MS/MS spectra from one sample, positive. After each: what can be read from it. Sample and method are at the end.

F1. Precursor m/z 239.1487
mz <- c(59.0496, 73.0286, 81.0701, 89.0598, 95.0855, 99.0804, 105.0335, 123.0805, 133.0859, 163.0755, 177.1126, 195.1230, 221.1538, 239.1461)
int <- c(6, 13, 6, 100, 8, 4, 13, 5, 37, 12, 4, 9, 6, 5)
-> [M+H]+ of C10H22O6; best candidate, uncertain: pentaethylene glycol, OCCOCCOCCOCCOCCO. Class: Organooxygen compounds. Confidence 0.64. Eluted at 223 s.
Structure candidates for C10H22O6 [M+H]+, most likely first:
pentaethylene glycol, OCCOCCOCCOCCOCCO, p=64%
other, p=36%
Fragment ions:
59.0496: C3H7O+ (C7H16O5 lost)
73.0286: C3H5O2+ (C7H18O4 lost)
81.0701: C6H9+ (C4H14O6 lost)
89.0598: C4H9O2+ (C6H14O4 lost)
95.0855: C7H11+ (C3H12O6 lost)
105.0335: C7H5O+ (C3H18O5 lost)
123.0805: C8H11O+ (C2H12O5 lost)
133.0859: C6H13O3+ (C4H10O3 lost)
195.1230: C8H19O5+ (C2H4O lost)
239.1461: precursor

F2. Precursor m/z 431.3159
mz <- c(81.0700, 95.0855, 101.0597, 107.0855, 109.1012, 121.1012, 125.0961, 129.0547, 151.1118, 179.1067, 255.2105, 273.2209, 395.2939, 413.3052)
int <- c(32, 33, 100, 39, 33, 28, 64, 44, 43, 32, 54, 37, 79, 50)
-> Composition C27H43O4+; not identified further. This scan alone may not settle the call. Confidence 0.97. Eluted at 209 s.
Fragment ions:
81.0700: C6H9+
95.0855: C7H11+
101.0597: C5H9O2+
107.0855: C8H11+
109.1012: C8H13+
121.1012: C9H13+
125.0961: C8H13O+
129.0547: C6H9O3+
151.1118: C10H15O+
179.1067: C11H15O2+
255.2105: C19H27+ (C8H16O4 lost)
273.2209: C19H29O+ (C8H14O3 lost)
395.2939: C27H39O2+ (2 H2O lost)
413.3052: C27H41O3+ (H2O lost)

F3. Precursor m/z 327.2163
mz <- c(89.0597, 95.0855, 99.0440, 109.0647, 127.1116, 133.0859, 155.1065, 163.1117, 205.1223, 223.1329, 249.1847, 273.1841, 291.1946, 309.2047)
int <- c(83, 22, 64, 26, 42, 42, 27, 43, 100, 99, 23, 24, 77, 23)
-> Likely formula C18H30O5 ([M+H]+, ion C18H31O5+). Confidence 0.92. Eluted at 182 s.
Fragment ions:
95.0855: C7H11+
99.0440: C5H7O2+
109.0647: C7H9O+
127.1116: C8H15O+
155.1065: C9H15O2+ (C9H16O3 lost)
163.1117: C11H15O+ (C7H16O4 lost)
223.1329: C13H19O3+ (C5H12O2 lost)
249.1847: C16H25O2+ (C2H6O3 lost)
273.1841: C18H25O2+ (3 H2O lost)
291.1946: C18H27O3+ (2 H2O lost)
309.2047: C18H29O4+ (H2O lost)

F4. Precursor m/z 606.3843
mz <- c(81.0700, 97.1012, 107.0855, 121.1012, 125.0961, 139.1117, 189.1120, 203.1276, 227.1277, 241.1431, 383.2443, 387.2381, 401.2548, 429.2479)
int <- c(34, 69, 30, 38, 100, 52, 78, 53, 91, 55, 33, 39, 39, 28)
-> Ion formula probably C30H56NO11+. Eluted at 235 s.
Fragment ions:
81.0700: C6H9+
97.1012: C7H13+
107.0855: C8H11+
121.1012: C9H13+
125.0961: C8H13O+
139.1117: C9H15O+
189.1120: C9H17O4+
203.1276: C10H19O4+
227.1277: C12H19O4+
241.1431: C13H21O4+
383.2443: C21H35O6+
387.2381: C20H35O7+
401.2548: C21H37O7+
429.2479: C22H37O8+ (C8H19NO3 lost)

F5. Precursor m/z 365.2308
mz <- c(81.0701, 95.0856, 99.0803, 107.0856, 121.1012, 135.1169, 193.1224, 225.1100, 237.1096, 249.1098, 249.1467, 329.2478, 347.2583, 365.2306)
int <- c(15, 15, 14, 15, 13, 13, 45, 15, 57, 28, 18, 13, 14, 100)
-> Composition C21H33O5+; not identified further. This scan alone may not settle the call. Confidence 0.96. Eluted at 240 s.
Fragment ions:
81.0701: C6H9+
95.0856: C7H11+
99.0803: C6H11O+
107.0856: C8H11+
121.1012: C9H13+
135.1169: C10H15+
193.1224: C12H17O2+ (C9H16O3 lost)
365.2306: precursor

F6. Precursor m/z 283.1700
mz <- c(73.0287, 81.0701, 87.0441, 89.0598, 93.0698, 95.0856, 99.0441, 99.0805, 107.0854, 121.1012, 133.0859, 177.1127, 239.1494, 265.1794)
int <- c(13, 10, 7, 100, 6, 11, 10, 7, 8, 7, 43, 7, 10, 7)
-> Fragments with one fitting formula: 121.1012 C9H13+, 107.0854 C8H11+, 95.0856 C7H11+, 93.0698 C7H9+, 89.0598 C4H9O2+, 87.0441 C4H7O2+, 81.0701 C6H9+, 73.0287 C3H5O2+. Eluted at 200 s.

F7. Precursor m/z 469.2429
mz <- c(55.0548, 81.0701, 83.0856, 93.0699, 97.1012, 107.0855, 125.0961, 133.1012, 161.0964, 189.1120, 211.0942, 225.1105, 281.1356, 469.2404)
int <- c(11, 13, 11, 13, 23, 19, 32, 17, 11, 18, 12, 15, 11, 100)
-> Ion formula probably C22H38NaO9+. Eluted at 199 s.
Fragment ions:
55.0548: C4H7+
81.0701: C6H9+
83.0856: C6H11+
93.0699: C7H9+
97.1012: C7H13+
107.0855: C8H11+
125.0961: C8H13O+
133.1012: C10H13+
161.0964: C11H13O+
189.1120: C9H17O4+
211.0942: C9H16NaO4+
225.1105: C10H18NaO4+
281.1356: C13H22NaO5+ (C9H16O4 lost)
469.2404: precursor

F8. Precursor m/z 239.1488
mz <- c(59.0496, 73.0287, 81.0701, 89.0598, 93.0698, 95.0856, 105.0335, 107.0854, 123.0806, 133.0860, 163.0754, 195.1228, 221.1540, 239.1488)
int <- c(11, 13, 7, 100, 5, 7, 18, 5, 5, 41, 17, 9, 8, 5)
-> [M+H]+ of C10H22O6; best candidate, uncertain: pentaethylene glycol, OCCOCCOCCOCCOCCO. Class: Organooxygen compounds. Confidence 0.64. Eluted at 209 s.
Structure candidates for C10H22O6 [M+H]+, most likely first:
pentaethylene glycol, OCCOCCOCCOCCOCCO, p=64%
other, p=36%
Fragment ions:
59.0496: C3H7O+ (C7H16O5 lost)
73.0287: C3H5O2+ (C7H18O4 lost)
81.0701: C6H9+ (C4H14O6 lost)
89.0598: C4H9O2+ (C6H14O4 lost)
93.0698: C7H9+ (C3H14O6 lost)
95.0856: C7H11+ (C3H12O6 lost)
105.0335: C7H5O+ (C3H18O5 lost)
107.0854: C8H11+ (C2H12O6 lost)
123.0806: C8H11O+ (C2H12O5 lost)
133.0860: C6H13O3+ (C4H10O3 lost)
195.1228: C8H19O5+ (C2H4O lost)
239.1488: precursor

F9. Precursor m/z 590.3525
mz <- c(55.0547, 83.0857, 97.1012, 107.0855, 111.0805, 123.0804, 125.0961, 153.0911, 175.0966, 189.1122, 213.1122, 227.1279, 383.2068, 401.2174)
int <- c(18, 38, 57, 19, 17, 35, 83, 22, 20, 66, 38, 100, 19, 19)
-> Fragments with one fitting formula: 107.0855 C8H11+, 97.1012 C7H13+, 83.0857 C6H11+, 55.0547 C4H7+. Tentative formulas, best first: C29H52NO11+ (score 0.31, explains 96%). Eluted at 221 s.

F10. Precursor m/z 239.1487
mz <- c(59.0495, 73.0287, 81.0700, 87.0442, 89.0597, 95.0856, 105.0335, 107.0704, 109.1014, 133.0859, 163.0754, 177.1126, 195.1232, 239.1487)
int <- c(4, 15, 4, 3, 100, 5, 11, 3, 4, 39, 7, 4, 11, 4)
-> [M+H]+ of C10H22O6, probably pentaethylene glycol, OCCOCCOCCOCCOCCO. Confidence 0.85. Eluted at 257 s.
Structure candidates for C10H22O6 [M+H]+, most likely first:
pentaethylene glycol, OCCOCCOCCOCCOCCO, p=85%
other, p=15%
Fragment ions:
59.0495: C3H7O+ (C7H16O5 lost)
73.0287: C3H5O2+ (C7H18O4 lost)
89.0597: C4H9O2+ (C6H14O4 lost)
95.0856: C7H11+ (C3H12O6 lost)
105.0335: C7H5O+ (C3H18O5 lost)
133.0859: C6H13O3+ (C4H10O3 lost)
195.1232: C8H19O5+ (C2H4O lost)
239.1487: precursor

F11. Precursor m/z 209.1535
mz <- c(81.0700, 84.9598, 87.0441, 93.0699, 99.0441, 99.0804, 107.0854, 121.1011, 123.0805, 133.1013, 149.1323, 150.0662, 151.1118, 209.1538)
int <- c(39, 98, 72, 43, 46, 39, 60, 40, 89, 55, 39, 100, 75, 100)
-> Likely formula C13H20O2 ([M+H]+, ion C13H21O2+). Confidence 0.77. Eluted at 240 s.
Structure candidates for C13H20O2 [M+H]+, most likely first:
CC(=O)C=CC12OC1(C)CCCC2(C)C, p=7%
hydroxy-beta-ionone, CC(=O)C=CC1=C(C)CC(O)CC1(C)C, p=7%
other, p=86%
Fragment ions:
81.0700: C6H9+ (C7H12O2 lost)
87.0441: C4H7O2+ (C9H14 lost)
93.0699: C7H9+ (C6H12O2 lost)
99.0441: C5H7O2+ (C8H14 lost)
99.0804: C6H11O+ (C7H10O lost)
107.0854: C8H11+ (C5H10O2 lost)
121.1011: C9H13+ (C4H8O2 lost)
123.0805: C8H11O+ (C5H10O lost)
133.1013: C10H13+ (C3H8O2 lost)
149.1323: C11H17+ (C2H4O2 lost)
151.1118: C10H15O+ (C3H6O lost)
209.1538: precursor

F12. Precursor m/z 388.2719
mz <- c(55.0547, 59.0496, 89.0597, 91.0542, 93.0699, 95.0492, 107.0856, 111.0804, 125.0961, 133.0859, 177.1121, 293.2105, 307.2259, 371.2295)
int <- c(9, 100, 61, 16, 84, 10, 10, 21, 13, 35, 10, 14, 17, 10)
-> Likely formula C20H34O6 ([M+NH4]+, ion C20H38NO6+). This scan alone may not settle the call. Confidence 0.75. Eluted at 246 s.
Fragment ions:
55.0547: C4H7+
59.0496: C3H7O+
89.0597: C4H9O2+
91.0542: C7H7+
93.0699: C7H9+
95.0492: C6H7O+
107.0856: C8H11+
111.0804: C7H11O+
125.0961: C8H13O+
133.0859: C6H13O3+
177.1121: C8H17O4+
293.2105: C18H29O3+ (C2H9NO3 lost)
307.2259: C19H31O3+ (CH7NO3 lost)

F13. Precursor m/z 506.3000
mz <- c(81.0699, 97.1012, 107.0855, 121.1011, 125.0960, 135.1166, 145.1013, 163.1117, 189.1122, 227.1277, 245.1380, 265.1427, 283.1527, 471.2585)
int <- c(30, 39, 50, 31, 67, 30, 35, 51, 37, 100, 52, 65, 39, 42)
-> Ion formula probably C24H44NO10+. Confidence 0.81. Eluted at 187 s.
Fragment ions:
81.0699: C6H9+
97.1012: C7H13+
107.0855: C8H11+
121.1011: C9H13+
125.0960: C8H13O+
135.1166: C10H15+
145.1013: C11H13+
163.1117: C11H15O+
189.1122: C9H17O4+
227.1277: C12H19O4+
245.1380: C12H21O5+
265.1427: C15H21O4+
283.1527: C15H23O5+
471.2585: C24H39O9+ (H2O + NH3 lost)

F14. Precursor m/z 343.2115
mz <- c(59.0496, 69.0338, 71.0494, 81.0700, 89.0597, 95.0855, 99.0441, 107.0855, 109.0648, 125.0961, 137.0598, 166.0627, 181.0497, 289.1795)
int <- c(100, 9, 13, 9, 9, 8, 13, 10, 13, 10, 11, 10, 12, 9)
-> Likely formula C18H30O6 ([M+H]+, ion C18H31O6+). This scan alone may not settle the call. Confidence 0.75. Eluted at 162 s.
Fragment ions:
59.0496: C3H7O+
69.0338: C4H5O+
71.0494: C4H7O+
81.0700: C6H9+
89.0597: C4H9O2+
95.0855: C7H11+
99.0441: C5H7O2+
107.0855: C8H11+
109.0648: C7H9O+
125.0961: C8H13O+
137.0598: C8H9O2+
181.0497: C9H9O4+ (C9H22O2 lost)
289.1795: C18H25O3+ (3 H2O lost)

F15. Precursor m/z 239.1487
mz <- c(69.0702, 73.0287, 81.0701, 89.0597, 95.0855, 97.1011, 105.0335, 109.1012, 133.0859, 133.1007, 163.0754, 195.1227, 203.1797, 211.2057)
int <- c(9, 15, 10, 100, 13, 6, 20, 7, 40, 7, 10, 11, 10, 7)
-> [M+H]+ of C10H22O6; best candidate, uncertain: pentaethylene glycol, OCCOCCOCCOCCOCCO. Class: Organooxygen compounds. Confidence 0.62. Eluted at 246 s.
Structure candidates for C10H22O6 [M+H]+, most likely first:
pentaethylene glycol, OCCOCCOCCOCCOCCO, p=62%
other, p=38%
Fragment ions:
69.0702: C5H9+ (C5H14O6 lost)
73.0287: C3H5O2+ (C7H18O4 lost)
81.0701: C6H9+ (C4H14O6 lost)
89.0597: C4H9O2+ (C6H14O4 lost)
95.0855: C7H11+ (C3H12O6 lost)
97.1011: C7H13+ (C3H10O6 lost)
105.0335: C7H5O+ (C3H18O5 lost)
109.1012: C8H13+ (C2H10O6 lost)
133.0859: C6H13O3+ (C4H10O3 lost)
195.1227: C8H19O5+ (C2H4O lost)

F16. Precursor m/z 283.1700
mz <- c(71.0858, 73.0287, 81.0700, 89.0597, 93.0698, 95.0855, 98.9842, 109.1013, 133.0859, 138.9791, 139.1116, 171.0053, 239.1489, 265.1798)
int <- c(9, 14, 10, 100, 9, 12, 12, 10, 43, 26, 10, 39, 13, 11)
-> Fragments with one fitting formula: 109.1013 C8H13+, 95.0855 C7H11+, 93.0698 C7H9+, 89.0597 C4H9O2+, 81.0700 C6H9+, 73.0287 C3H5O2+, 71.0858 C5H11+. Eluted at 216 s.

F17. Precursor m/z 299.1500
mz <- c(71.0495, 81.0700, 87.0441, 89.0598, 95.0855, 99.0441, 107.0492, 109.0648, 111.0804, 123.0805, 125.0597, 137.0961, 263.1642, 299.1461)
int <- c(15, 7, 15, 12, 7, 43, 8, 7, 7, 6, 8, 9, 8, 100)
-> Neutral losses: C6H10O5 to 137.0961. Fragments with one fitting formula: 95.0855 C7H11+, 89.0598 C4H9O2+, 87.0441 C4H7O2+, 81.0700 C6H9+, 71.0495 C4H7O+. Tentative formulas, best first: C15H23O6+ (score 0.28, explains 95%). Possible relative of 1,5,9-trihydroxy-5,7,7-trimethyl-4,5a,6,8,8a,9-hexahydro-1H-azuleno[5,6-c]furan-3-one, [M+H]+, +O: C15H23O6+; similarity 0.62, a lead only. Eluted at 164 s.

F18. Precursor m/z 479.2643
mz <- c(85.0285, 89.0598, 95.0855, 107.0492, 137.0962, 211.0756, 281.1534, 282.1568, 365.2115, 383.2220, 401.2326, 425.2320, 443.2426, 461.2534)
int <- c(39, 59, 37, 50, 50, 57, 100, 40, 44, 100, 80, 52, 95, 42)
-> Ion formula probably C26H39O8+. Confidence 0.83. Eluted at 160 s.
Structure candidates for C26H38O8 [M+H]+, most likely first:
C=C1CC2C(C)(CCC(=O)O)C(C(C)(C)O)CCC2(C)C2C(=O)OC(C)(C(=O)OC)C(=O)C12C, p=9%
C=C1CC2C(C)(CCC(=O)O)C(C(C)(C)O)CCC2(C)C2(C(=O)OC)C(=O)C(C)(O)C(=O)C12C, p=6%
other, p=85%
Fragment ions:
85.0285: C4H5O2+
89.0598: C4H9O2+
95.0855: C7H11+
107.0492: C7H7O+
137.0962: C9H13O+
211.0756: C14H11O2+
365.2115: C24H29O3+ (C2H10O5 lost)
383.2220: C24H31O4+ (C2H8O4 lost)
401.2326: C24H33O5+ (C2H6O3 lost)
425.2320: C26H33O5+ (3 H2O lost)
443.2426: C26H35O6+ (2 H2O lost)
461.2534: C26H37O7+ (H2O lost)

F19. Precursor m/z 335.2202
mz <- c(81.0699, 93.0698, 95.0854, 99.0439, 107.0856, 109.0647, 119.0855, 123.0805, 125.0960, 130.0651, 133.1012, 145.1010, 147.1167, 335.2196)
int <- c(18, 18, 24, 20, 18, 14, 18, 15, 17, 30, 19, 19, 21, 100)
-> Likely formula C20H30O4 ([M+H]+, ion C20H31O4+). Confidence 0.84. Eluted at 189 s.
Fragment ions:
81.0699: C6H9+
93.0698: C7H9+
95.0854: C7H11+
99.0439: C5H7O2+
107.0856: C8H11+
109.0647: C7H9O+
119.0855: C9H11+
123.0805: C8H11O+
125.0960: C8H13O+
133.1012: C10H13+
145.1010: C11H13+ (C9H18O4 lost)
147.1167: C11H15+ (C9H16O4 lost)
335.2196: precursor

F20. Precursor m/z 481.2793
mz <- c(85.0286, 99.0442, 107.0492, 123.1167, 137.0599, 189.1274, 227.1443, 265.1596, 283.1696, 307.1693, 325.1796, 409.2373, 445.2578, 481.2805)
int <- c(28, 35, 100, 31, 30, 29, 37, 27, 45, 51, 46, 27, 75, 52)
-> Likely formula C26H40O8 ([M+H]+, ion C26H41O8+). This scan alone may not settle the call. Confidence 0.72. Eluted at 160 s.
Fragment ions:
85.0286: C4H5O2+
99.0442: C5H7O2+
107.0492: C7H7O+
123.1167: C9H15+
137.0599: C8H9O2+
189.1274: C13H17O+
227.1443: C16H19O+
409.2373: C26H33O4+ (H8O4 lost)
445.2578: C26H37O6+ (2 H2O lost)
481.2805: precursor

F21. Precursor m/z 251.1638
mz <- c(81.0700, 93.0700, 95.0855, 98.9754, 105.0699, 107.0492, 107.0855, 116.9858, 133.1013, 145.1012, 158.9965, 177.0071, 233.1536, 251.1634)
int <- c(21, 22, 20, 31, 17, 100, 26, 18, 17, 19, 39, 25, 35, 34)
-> Likely formula C15H22O3 ([M+H]+, ion C15H23O3+). This scan alone may not settle the call. Confidence 0.72. Eluted at 163 s.
Fragment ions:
81.0700: C6H9+ (C9H14O3 lost)
93.0700: C7H9+ (C8H14O3 lost)
95.0855: C7H11+ (C8H12O3 lost)
105.0699: C8H9+ (C7H14O3 lost)
107.0492: C7H7O+ (C8H16O2 lost)
107.0855: C8H11+ (C7H12O3 lost)
133.1013: C10H13+ (C5H10O3 lost)
145.1012: C11H13+ (C4H10O3 lost)
233.1536: C15H21O2+ (H2O lost)
251.1634: precursor

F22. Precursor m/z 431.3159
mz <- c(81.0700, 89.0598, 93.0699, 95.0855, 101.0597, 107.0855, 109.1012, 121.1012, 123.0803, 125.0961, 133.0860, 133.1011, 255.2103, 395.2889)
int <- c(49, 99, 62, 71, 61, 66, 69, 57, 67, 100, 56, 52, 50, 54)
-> Ion formula probably C27H43O4+. Confidence 0.82. Eluted at 196 s.
Fragment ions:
81.0700: C6H9+
93.0699: C7H9+
95.0855: C7H11+
101.0597: C5H9O2+
107.0855: C8H11+
109.1012: C8H13+
121.1012: C9H13+
123.0803: C8H11O+
125.0961: C8H13O+
133.1011: C10H13+
255.2103: C19H27+ (C8H16O4 lost)

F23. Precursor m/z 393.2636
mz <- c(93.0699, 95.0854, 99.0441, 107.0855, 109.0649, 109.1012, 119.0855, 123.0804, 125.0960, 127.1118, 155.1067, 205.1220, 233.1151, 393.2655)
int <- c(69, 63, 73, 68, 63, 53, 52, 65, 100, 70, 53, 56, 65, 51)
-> Composition C23H37O5+; not identified further. This scan alone may not settle the call. Confidence 0.96. Eluted at 198 s.
Fragment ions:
93.0699: C7H9+
95.0854: C7H11+
99.0441: C5H7O2+
107.0855: C8H11+
109.0649: C7H9O+
109.1012: C8H13+
119.0855: C9H11+
123.0804: C8H11O+
125.0960: C8H13O+
127.1118: C8H15O+
155.1067: C9H15O2+
205.1220: C13H17O2+ (C10H20O3 lost)
393.2655: precursor

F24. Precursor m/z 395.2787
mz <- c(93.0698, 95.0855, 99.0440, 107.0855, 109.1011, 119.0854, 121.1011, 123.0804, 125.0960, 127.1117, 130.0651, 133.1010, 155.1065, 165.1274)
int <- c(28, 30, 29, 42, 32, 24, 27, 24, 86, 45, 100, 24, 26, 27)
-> Composition C23H39O5+; not identified further. Confidence 0.98. Eluted at 197 s.
Fragment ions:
93.0698: C7H9+
95.0855: C7H11+
99.0440: C5H7O2+
107.0855: C8H11+
109.1011: C8H13+
119.0854: C9H11+
121.1011: C9H13+
123.0804: C8H11O+
125.0960: C8H13O+
127.1117: C8H15O+
133.1010: C10H13+
155.1065: C9H15O2+
165.1274: C11H17O+

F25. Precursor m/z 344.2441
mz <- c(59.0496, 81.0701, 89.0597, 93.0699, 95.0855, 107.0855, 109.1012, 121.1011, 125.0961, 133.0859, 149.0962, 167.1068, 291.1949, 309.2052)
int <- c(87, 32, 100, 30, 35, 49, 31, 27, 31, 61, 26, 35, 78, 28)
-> Likely formula C18H30O5 ([M+NH4]+, ion C18H34NO5+). Confidence 0.80. Eluted at 199 s.
Fragment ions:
59.0496: C3H7O+
81.0701: C6H9+
93.0699: C7H9+
95.0855: C7H11+
107.0855: C8H11+
109.1012: C8H13+
121.1011: C9H13+
125.0961: C8H13O+
149.0962: C10H13O+ (C8H21NO4 lost)
167.1068: C10H15O2+ (C8H19NO3 lost)
291.1949: C18H27O3+ (2 H2O + NH3 lost)
309.2052: C18H29O4+ (H2O + NH3 lost)

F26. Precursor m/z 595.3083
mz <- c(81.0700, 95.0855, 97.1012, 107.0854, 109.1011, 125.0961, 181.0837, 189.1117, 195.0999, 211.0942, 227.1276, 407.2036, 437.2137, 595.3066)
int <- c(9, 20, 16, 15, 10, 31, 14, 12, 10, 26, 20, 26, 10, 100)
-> Fragments with one fitting formula: 109.1011 C8H13+, 107.0854 C8H11+, 97.1012 C7H13+, 95.0855 C7H11+, 81.0700 C6H9+. Tentative formulas, best first: C29H48NaO11+ (score 0.13, explains 100%). Eluted at 237 s.

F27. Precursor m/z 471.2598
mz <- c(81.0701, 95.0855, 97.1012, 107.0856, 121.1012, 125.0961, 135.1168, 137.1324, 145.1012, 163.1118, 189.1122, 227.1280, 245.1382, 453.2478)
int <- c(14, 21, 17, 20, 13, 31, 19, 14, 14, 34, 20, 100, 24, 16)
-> Likely formula C24H38O9 ([M+H]+, ion C24H39O9+). Confidence 0.83. Eluted at 211 s.
Fragment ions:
81.0701: C6H9+
95.0855: C7H11+
97.1012: C7H13+
107.0856: C8H11+
121.1012: C9H13+
125.0961: C8H13O+
135.1168: C10H15+
137.1324: C10H17+
145.1012: C11H13+
163.1118: C11H15O+
189.1122: C9H17O4+
227.1280: C12H19O4+
245.1382: C12H21O5+
453.2478: C24H37O8+ (H2O lost)

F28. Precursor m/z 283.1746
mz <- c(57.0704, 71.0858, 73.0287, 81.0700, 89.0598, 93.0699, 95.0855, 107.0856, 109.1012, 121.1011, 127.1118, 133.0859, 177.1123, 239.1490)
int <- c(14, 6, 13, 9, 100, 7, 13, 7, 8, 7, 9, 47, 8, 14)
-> [M+H]+ of C12H26O7, probably Hexaethylene glycol, OCCOCCOCCOCCOCCOCCO. Class: Organooxygen compounds. Confidence 0.84. Eluted at 251 s.
Structure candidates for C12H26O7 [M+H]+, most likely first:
Hexaethylene glycol, OCCOCCOCCOCCOCCOCCO, p=84%
other, p=16%
Fragment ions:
57.0704: C4H9+
71.0858: C5H11+
73.0287: C3H5O2+
81.0700: C6H9+
89.0598: C4H9O2+ (C8H18O5 lost)
93.0699: C7H9+ (C5H18O7 lost)
95.0855: C7H11+ (C5H16O7 lost)
107.0856: C8H11+ (C4H16O7 lost)
109.1012: C8H13+ (C4H14O7 lost)
121.1011: C9H13+ (C3H14O7 lost)
127.1118: C8H15O+ (C4H12O6 lost)
133.0859: C6H13O3+ (C6H14O4 lost)
177.1123: C8H17O4+ (C4H10O3 lost)
239.1490: C10H23O6+ (C2H4O lost)

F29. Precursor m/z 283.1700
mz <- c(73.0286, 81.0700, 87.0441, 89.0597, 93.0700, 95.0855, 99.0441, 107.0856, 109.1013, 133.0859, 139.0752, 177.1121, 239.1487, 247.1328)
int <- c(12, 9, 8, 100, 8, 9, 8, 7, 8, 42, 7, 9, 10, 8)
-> Fragments with one fitting formula: 109.1013 C8H13+, 107.0856 C8H11+, 95.0855 C7H11+, 93.0700 C7H9+, 89.0597 C4H9O2+, 87.0441 C4H7O2+, 81.0700 C6H9+, 73.0286 C3H5O2+. Eluted at 188 s.

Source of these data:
Source given for the study: environmental samples
MS platform: Q Exactive
Preparation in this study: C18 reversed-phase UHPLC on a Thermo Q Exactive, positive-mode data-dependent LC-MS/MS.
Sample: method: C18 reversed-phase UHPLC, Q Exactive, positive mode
Dataset: EMP 500 Metabolomics
Repository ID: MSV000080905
